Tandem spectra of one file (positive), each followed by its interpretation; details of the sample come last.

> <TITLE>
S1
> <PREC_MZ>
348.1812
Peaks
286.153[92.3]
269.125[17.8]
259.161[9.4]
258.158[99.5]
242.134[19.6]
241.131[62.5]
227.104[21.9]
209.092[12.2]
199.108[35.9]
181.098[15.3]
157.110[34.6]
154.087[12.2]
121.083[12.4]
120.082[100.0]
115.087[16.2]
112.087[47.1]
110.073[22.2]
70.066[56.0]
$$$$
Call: Small ions: 120.082 C8H10N+, 115.087 C5H11N2O+, 70.066 C4H8N+. Possible markers: 120.082 (phenylalanine immonium), 70.066 (proline immonium). No confident formula. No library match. It comes off at 3.5 min.

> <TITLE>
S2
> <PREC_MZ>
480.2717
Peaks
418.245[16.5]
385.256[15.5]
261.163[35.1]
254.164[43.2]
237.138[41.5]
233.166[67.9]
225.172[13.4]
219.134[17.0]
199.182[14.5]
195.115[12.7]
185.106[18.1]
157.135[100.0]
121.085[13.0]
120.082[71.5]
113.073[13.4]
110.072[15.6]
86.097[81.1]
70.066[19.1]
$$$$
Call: Small ions: 157.135 C8H17N2O+, 120.082 C8H10N+, 86.097 C5H12N+. Possible markers: 120.082 (phenylalanine immonium), 86.097 (leucine or isoleucine immonium). No confident formula. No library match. It comes off at 3.5 min.

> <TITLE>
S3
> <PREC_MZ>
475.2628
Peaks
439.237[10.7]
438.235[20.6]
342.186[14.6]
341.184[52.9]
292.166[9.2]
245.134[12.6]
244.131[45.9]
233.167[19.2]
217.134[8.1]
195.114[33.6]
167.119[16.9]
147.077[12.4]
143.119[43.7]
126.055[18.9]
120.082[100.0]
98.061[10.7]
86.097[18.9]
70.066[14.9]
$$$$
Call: Small ions: 143.119 C7H15N2O+, 120.082 C8H10N+, 86.097 C5H12N+. Possible markers: 120.082 (phenylalanine immonium), 86.097 (leucine or isoleucine immonium). No confident formula. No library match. It comes off at 3.6 min.

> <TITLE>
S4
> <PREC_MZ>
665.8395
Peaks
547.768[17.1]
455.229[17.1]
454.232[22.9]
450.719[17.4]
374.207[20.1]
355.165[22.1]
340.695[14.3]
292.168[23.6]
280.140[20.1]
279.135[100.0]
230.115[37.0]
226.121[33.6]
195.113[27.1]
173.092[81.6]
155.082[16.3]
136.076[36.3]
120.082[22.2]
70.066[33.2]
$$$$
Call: Small ions: 173.092 C7H13N2O3+, 70.066 C4H8N+. Possible markers: 70.066 (proline immonium). No confident formula. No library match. It comes off at 3.6 min.

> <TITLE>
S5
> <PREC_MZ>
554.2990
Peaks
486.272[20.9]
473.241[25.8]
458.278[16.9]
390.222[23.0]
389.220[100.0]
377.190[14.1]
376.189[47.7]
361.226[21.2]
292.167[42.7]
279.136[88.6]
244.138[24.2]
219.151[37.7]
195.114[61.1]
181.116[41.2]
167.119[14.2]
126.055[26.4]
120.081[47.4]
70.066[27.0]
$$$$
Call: Small ions: 167.119 C9H15N2O+, 120.081 C8H10N+, 70.066 C4H8N+. Possible markers: 120.081 (phenylalanine immonium), 70.066 (proline immonium). No confident formula. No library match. It comes off at 3.6 min.

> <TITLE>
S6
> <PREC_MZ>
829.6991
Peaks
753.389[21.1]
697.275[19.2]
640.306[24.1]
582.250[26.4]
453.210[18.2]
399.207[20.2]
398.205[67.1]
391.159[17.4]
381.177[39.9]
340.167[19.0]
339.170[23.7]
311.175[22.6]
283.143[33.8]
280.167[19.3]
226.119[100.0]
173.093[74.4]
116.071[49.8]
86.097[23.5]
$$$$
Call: Small ions: 116.071 C5H10NO2+, 86.097 C5H12N+. Possible markers: 86.097 (leucine or isoleucine immonium). No confident formula. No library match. It comes off at 3.6 min.

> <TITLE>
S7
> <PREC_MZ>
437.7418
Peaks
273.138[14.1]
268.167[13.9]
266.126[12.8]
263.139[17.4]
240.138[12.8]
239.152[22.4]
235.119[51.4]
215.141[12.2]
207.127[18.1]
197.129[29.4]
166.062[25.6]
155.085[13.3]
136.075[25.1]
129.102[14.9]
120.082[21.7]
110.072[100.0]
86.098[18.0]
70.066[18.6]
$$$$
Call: Small ions: 120.082 C8H10N+, 86.098 C5H12N+, 70.066 C4H8N+. Possible markers: 120.082 (phenylalanine immonium), 86.098 (leucine or isoleucine immonium), 70.066 (proline immonium). No confident formula. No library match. It comes off at 3.6 min.

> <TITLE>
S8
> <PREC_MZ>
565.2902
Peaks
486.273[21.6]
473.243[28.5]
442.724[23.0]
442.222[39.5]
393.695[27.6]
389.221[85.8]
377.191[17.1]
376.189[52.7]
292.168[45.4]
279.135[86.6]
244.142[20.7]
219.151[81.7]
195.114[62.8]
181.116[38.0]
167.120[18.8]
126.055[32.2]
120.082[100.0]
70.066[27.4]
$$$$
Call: Small ions: 167.120 C9H15N2O+, 120.082 C8H10N+, 70.066 C4H8N+. Possible markers: 120.082 (phenylalanine immonium), 70.066 (proline immonium). No confident formula. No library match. It comes off at 3.7 min.

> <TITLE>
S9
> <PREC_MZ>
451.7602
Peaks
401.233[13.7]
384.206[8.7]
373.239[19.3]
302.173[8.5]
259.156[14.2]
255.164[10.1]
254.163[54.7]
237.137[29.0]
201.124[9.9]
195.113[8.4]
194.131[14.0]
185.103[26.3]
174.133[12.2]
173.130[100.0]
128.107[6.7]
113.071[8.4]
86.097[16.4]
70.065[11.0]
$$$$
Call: Small ions: 113.071 C5H9N2O+, 86.097 C5H12N+, 70.065 C4H8N+. Possible markers: 86.097 (leucine or isoleucine immonium). No confident formula. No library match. It comes off at 3.7 min.

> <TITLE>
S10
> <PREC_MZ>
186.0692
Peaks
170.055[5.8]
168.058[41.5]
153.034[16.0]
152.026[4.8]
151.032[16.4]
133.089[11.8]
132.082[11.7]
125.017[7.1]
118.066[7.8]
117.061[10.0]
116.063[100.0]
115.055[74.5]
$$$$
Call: Mass differences fit H2O to 168.058, H2O + NH3 to 151.032. Peaks explained: 168.058 C9H11ClN+, 152.026 C8H7ClN+, 151.032 C9H8Cl+, 132.082 C9H10N+, 125.017 C7H6Cl+. Best ion formula, uncertain: C9H13ClNO+. Class: Benzene and substituted derivatives. May be an in-source fragment. It comes off at 3.7 min.

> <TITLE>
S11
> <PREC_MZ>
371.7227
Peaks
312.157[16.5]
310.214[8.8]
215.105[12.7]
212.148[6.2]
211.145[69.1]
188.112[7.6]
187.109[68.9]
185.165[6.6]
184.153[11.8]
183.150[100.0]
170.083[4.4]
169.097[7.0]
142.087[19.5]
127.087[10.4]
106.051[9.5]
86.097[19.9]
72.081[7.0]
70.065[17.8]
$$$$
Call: Small ions: 106.051 C3H8NO3+, 86.097 C5H12N+, 70.065 C4H8N+. Possible markers: 86.097 (leucine or isoleucine immonium), 70.065 (proline immonium). No confident formula. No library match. It comes off at 3.7 min.

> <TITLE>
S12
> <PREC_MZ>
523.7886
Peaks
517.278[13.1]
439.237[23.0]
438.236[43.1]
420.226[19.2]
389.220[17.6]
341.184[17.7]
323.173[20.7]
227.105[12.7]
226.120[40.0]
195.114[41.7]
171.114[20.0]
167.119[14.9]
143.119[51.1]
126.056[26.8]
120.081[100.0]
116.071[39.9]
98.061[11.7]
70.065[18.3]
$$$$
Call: Small ions: 143.119 C7H15N2O+, 120.081 C8H10N+, 116.071 C5H10NO2+. Possible markers: 120.081 (phenylalanine immonium). No confident formula. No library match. It comes off at 3.7 min.

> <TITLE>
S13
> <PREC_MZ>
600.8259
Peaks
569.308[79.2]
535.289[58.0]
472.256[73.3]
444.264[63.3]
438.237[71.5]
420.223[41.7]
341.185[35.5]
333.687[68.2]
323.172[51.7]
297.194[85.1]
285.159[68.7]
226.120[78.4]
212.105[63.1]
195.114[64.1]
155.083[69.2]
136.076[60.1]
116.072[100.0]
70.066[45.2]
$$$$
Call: Small ions: 116.072 C5H10NO2+, 70.066 C4H8N+. Possible markers: 70.066 (proline immonium). No confident formula. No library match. It comes off at 3.7 min.

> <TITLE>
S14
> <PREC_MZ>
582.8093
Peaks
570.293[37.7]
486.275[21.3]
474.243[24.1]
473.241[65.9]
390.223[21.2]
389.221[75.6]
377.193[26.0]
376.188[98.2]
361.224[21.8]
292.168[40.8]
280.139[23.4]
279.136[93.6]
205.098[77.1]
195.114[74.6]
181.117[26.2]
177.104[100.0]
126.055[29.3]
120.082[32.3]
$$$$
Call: Small ions: 120.082 C8H10N+. Possible markers: 120.082 (phenylalanine immonium). No confident formula. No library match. It comes off at 3.8 min.

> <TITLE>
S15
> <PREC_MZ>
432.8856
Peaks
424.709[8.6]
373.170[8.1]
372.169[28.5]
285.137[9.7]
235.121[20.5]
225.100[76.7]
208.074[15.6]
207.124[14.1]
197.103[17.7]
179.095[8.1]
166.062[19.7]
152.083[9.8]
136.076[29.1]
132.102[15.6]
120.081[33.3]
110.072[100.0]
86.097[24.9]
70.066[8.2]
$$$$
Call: Small ions: 120.081 C8H10N+, 86.097 C5H12N+, 70.066 C4H8N+. Possible markers: 120.081 (phenylalanine immonium), 86.097 (leucine or isoleucine immonium). No confident formula. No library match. It comes off at 3.8 min.

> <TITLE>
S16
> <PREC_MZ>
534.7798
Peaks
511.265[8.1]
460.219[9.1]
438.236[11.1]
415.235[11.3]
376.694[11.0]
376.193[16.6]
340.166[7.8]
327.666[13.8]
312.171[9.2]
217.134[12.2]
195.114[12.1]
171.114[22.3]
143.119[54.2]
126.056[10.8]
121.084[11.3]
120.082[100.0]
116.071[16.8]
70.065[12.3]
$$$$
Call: Small ions: 120.082 C8H10N+, 116.071 C5H10NO2+, 70.065 C4H8N+. Possible markers: 120.082 (phenylalanine immonium). No confident formula. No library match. It comes off at 3.8 min.

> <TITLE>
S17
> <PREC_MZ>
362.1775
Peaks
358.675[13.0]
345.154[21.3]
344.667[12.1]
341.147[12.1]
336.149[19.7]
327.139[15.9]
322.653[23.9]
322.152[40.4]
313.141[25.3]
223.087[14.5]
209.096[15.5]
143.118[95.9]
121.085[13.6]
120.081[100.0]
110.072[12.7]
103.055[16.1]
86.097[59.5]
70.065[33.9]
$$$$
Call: Small ions: 120.081 C8H10N+, 86.097 C5H12N+, 70.065 C4H8N+. Possible markers: 120.081 (phenylalanine immonium), 86.097 (leucine or isoleucine immonium), 70.065 (proline immonium). No confident formula. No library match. It comes off at 3.8 min.

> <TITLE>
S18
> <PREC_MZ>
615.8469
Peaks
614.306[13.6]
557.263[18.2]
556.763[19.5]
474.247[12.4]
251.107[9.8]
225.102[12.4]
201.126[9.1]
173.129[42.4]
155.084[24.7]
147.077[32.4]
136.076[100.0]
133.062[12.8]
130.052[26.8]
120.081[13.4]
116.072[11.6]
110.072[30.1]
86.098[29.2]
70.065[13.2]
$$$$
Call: Small ions: 120.081 C8H10N+, 70.065 C4H8N+. No confident formula. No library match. It comes off at 3.8 min.

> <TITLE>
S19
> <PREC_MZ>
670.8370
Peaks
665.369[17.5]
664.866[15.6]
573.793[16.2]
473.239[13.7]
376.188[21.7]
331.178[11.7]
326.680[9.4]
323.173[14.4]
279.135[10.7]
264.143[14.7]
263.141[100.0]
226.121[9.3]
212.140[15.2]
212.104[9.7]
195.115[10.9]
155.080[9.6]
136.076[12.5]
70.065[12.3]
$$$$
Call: Small ions: 70.065 C4H8N+. No confident formula. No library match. It comes off at 3.9 min.

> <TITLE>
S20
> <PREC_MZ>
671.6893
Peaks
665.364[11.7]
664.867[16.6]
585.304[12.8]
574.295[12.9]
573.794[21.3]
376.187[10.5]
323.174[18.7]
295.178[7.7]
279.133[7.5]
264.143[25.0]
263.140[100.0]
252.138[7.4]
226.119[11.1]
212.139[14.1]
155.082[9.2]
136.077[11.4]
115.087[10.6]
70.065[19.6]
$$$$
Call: Small ions: 136.077 C8H10NO+, 115.087 C5H11N2O+, 70.065 C4H8N+. Possible markers: 70.065 (proline immonium). No confident formula. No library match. It comes off at 3.9 min.

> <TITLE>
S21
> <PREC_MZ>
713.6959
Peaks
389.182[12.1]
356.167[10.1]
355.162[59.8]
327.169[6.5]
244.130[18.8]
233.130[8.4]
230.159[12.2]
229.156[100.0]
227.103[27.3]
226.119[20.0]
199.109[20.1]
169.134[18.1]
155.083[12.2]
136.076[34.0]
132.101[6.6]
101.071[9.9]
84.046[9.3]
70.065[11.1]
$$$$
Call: Small ions: 101.071 C4H9N2O+, 70.065 C4H8N+. No confident formula. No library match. It comes off at 3.9 min.

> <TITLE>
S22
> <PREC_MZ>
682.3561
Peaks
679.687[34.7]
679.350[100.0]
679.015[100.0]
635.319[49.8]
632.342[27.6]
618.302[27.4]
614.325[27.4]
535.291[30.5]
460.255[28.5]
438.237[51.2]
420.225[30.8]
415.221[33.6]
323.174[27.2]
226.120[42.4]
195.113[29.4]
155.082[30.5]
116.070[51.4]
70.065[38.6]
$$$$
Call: Small ions: 70.065 C4H8N+. Possible markers: 70.065 (proline immonium). No confident formula. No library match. It comes off at 3.9 min.

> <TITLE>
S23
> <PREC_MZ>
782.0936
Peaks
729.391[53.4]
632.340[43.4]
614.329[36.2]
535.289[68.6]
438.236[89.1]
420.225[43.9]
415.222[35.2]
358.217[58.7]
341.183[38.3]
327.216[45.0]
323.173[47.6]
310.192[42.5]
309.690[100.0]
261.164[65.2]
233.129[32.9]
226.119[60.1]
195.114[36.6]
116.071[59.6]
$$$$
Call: Small ions: 116.071 C5H10NO2+. No confident formula. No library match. It comes off at 3.9 min.

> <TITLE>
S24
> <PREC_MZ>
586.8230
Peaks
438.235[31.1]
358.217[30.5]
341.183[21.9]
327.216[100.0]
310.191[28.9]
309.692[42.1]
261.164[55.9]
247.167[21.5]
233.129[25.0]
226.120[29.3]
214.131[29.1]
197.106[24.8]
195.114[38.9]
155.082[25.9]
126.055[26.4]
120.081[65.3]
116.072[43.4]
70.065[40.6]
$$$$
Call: Small ions: 120.081 C8H10N+, 116.072 C5H10NO2+, 70.065 C4H8N+. Possible markers: 120.081 (phenylalanine immonium), 70.065 (proline immonium). No confident formula. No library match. It comes off at 3.9 min.

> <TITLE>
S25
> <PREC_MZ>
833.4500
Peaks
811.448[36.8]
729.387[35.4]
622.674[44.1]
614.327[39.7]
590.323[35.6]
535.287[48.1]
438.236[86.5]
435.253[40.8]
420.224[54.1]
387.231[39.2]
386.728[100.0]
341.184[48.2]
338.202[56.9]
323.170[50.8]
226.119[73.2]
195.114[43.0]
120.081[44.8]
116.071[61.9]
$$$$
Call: Small ions: 120.081 C8H10N+, 116.071 C5H10NO2+. Possible markers: 120.081 (phenylalanine immonium). No confident formula. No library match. It comes off at 4.0 min.

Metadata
Organism or sample type: Homo sapiens
Acquired on: maXis
Study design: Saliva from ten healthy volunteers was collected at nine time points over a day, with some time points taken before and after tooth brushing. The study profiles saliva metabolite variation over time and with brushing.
Method: Vials
Material: saliva
Time: time point 6
Extract: methanol
Data set: SEED - Saliva Metabolomics
